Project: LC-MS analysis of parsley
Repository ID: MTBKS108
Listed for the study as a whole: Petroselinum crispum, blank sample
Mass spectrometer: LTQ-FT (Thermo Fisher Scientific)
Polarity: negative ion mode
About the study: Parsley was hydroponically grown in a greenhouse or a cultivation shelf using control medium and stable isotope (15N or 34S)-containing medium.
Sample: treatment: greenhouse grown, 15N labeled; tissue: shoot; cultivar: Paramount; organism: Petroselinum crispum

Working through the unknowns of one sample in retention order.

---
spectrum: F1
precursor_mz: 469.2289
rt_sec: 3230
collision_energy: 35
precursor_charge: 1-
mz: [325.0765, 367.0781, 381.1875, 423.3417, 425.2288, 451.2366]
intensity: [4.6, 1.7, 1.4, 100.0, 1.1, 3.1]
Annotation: Ion formula probably C20H37O12-. This scan alone may not settle the call. Much of the strong signal is not assigned to this ion.

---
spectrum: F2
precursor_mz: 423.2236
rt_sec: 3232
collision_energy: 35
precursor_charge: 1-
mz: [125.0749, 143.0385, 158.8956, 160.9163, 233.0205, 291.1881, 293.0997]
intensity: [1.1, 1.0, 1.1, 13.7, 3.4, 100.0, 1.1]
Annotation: Ion formula probably C19H35O10-. Much of the strong signal is not assigned to this ion.

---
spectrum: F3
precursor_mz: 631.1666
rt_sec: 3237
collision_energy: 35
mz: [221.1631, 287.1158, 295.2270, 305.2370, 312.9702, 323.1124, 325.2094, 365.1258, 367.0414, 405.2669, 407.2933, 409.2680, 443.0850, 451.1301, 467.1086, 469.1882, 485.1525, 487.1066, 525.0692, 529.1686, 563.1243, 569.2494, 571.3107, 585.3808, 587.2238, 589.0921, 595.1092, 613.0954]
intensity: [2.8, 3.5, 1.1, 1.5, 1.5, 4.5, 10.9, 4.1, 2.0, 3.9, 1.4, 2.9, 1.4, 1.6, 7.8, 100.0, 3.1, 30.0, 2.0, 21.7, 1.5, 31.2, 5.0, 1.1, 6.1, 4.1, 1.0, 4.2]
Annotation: Ion formula probably C30H31O15-. This scan alone may not settle the call. Estimated probability 0.70.
Annotated peaks: 469.1882: C26H29O8-; 365.1258: C18H21O8-; 323.1124: C16H19O7-

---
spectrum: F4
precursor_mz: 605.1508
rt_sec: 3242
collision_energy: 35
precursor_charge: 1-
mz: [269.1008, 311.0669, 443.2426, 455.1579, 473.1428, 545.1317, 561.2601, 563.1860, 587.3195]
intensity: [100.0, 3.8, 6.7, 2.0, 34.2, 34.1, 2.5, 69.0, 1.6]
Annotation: Ion formula probably C28H29O15-. This scan alone may not settle the call.

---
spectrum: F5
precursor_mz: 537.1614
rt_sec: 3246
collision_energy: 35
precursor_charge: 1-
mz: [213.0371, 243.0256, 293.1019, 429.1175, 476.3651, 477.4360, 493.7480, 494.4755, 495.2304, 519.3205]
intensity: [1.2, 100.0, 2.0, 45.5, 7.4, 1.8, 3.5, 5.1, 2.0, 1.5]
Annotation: Ion formula probably C25H29O13-.

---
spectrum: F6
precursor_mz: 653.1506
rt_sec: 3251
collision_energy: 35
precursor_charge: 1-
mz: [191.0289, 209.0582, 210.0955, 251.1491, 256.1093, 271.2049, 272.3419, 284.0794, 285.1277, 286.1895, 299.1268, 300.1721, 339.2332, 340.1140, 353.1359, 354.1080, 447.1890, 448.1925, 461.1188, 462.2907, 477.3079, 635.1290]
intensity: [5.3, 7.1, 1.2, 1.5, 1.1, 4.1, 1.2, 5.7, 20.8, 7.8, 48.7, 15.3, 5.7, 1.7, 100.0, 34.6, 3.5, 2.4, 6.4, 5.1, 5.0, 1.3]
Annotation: Ion formula probably C32H28F3N4O4S2-. This scan alone may not settle the call. Estimated probability 0.73.
Ranked candidates for C32H29F3N4O4S2 [M-H]-: CCCCc1nn(-c2ccccc2C(F)(F)F)c(=O)n1Cc1ccc(-c2ccccc2S(=O)(=O)NC(=O)c2sccc2C)cc1: 11%; CCCCc1nn(-c2ccccc2C(F)(F)F)c(=O)n1Cc1ccc(-c2ccccc2S(=O)(=O)NC(=O)c2ccc(C)s2)cc1: 8%; something else: 81%

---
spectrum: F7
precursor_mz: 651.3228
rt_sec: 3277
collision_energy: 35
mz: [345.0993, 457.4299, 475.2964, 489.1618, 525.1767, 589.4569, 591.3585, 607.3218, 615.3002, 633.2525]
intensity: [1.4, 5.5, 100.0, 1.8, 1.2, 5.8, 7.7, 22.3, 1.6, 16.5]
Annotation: Tentative formulas, best first: C25H56N4O9PS2- 0.18. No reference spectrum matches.

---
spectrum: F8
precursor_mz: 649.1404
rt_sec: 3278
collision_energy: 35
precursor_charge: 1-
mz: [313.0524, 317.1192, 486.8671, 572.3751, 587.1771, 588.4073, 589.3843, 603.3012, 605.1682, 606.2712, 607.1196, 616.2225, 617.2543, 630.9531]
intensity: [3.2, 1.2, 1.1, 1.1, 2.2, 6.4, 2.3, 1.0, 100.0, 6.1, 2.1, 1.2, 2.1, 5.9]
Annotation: Tentative formulas, best first: C37H24F3N2O4S- 0.16. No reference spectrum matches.

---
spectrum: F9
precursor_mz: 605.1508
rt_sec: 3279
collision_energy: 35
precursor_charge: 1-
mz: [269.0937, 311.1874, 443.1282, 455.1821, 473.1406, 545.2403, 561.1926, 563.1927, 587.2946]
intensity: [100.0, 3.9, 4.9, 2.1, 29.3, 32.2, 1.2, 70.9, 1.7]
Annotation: Ion formula probably C28H29O15-. This scan alone may not settle the call. Much of the strong signal is not assigned to this ion.

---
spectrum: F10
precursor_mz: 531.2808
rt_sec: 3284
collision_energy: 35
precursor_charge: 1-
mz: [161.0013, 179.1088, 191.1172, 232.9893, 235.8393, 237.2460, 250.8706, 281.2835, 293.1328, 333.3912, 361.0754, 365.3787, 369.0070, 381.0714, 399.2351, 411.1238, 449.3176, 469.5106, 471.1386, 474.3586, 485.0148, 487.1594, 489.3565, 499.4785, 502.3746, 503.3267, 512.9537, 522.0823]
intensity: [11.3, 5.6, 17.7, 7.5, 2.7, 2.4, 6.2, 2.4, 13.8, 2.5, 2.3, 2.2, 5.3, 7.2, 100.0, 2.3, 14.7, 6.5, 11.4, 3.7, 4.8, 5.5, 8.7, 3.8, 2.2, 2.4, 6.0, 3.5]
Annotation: Ion formula probably C26H43O11-.

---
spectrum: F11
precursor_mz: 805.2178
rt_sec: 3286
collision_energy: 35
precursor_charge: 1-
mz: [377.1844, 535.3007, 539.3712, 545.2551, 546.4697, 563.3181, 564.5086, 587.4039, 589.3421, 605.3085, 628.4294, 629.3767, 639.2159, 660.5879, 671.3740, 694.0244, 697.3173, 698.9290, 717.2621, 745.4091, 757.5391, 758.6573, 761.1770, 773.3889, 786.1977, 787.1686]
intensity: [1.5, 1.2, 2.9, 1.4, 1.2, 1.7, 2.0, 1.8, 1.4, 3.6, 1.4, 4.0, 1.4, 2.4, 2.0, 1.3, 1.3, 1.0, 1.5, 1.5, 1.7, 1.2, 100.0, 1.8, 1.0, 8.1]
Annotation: Ion formula probably C37H41O20-. This scan alone may not settle the call. Much of the strong signal is not assigned to this ion.

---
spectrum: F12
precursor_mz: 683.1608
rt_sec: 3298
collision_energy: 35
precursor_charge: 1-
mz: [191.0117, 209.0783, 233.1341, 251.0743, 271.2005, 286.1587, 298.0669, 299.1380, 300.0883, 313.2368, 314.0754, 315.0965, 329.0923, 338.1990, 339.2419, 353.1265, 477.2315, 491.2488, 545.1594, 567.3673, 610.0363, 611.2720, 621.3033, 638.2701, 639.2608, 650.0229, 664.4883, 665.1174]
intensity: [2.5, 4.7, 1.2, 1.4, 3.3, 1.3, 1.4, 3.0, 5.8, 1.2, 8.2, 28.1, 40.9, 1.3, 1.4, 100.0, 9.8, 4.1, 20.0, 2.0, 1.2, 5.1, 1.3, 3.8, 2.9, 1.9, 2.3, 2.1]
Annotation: Ion formula probably C33H31O16-. This scan alone may not settle the call.

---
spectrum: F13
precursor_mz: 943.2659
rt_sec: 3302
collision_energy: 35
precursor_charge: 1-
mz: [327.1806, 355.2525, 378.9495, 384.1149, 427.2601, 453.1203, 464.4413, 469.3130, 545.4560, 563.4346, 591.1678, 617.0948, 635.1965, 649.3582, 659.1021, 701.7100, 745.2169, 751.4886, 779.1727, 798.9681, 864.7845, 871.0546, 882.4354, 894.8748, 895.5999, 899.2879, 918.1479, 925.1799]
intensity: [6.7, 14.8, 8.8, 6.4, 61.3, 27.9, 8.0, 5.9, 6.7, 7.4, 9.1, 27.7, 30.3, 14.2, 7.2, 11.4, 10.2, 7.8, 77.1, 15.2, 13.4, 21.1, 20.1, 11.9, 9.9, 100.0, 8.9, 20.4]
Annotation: Ion formula probably C48H47O20-. This scan alone may not settle the call.

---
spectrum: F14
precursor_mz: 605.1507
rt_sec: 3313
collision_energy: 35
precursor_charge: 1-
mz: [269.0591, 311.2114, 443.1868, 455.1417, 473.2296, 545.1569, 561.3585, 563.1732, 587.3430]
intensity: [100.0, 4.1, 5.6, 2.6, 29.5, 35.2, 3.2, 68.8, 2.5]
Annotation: Ion formula probably C28H29O15-. This scan alone may not settle the call. Much of the strong signal is not assigned to this ion.

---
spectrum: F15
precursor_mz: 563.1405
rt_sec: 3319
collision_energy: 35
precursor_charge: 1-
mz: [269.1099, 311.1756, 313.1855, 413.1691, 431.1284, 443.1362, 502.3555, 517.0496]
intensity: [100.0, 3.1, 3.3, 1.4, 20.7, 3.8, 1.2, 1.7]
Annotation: Ion formula probably C26H27O14-. This scan alone may not settle the call. Much of the strong signal is not assigned to this ion.

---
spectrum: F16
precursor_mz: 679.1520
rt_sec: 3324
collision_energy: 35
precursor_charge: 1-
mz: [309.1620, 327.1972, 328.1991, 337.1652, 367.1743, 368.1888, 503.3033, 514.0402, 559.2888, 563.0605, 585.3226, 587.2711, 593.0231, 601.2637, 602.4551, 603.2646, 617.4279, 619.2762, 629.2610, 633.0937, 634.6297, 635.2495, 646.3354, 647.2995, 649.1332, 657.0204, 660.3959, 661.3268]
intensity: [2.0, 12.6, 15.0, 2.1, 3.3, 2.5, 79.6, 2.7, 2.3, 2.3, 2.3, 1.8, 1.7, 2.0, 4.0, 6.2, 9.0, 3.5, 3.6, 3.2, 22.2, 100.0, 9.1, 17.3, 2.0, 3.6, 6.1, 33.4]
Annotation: Ion formula probably C30H31O18-. Much of the strong signal is not assigned to this ion.

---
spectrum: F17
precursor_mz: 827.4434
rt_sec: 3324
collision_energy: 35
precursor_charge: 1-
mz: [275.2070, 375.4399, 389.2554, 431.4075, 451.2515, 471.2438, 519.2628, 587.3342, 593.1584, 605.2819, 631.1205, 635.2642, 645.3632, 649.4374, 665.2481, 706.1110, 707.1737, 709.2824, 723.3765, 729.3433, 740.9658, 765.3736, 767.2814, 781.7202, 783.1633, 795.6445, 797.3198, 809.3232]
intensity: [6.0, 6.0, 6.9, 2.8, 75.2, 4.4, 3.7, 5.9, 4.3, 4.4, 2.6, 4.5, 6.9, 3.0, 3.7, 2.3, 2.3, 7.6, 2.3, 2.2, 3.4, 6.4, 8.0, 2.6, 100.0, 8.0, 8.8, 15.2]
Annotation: Ion formula probably C42H67O16-. Much of the strong signal is not assigned to this ion.

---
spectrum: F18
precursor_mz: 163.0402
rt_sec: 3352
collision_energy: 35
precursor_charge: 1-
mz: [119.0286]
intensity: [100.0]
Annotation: Ion formula probably C9H7O3-. This scan alone may not settle the call. Much of the strong signal is not assigned to this ion. The spectrum may be mixed.

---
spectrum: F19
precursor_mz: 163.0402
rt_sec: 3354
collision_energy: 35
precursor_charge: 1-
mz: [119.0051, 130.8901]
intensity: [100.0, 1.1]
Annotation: Ion formula probably C9H7O3-. Much of the strong signal is not assigned to this ion. The spectrum may be mixed.
